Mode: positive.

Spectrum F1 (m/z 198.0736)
MZ = 84.960 rel = 27.4, MZ = 89.060 rel = 14.4 ann = C4H9O2+, MZ = 91.064 rel = 8.3, MZ = 102.970 rel = 6.6, MZ = 116.071 rel = 57.2 ann = C5H10NO2+ (loss of C2H3NaO2), MZ = 134.997 rel = 6.9, MZ = 138.053 rel = 6.6 ann = C5H9NNaO2+ (loss of C2H4O2), MZ = 174.985 rel = 43.2, MZ = 175.956 rel = 8.3, MZ = 198.074 rel = 100.0 ann = precursor
What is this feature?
C7H13NNaO4+; most likely C7H13NO4 as [M+Na]+. No structure assigned. This ion alone may not settle the call. Observed at 28 s.

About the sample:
MS platform: Q Exactive
Study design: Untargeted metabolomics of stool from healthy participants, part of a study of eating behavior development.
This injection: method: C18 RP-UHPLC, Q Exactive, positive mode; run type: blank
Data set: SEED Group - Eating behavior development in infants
Keywords: Metabolomics
Repository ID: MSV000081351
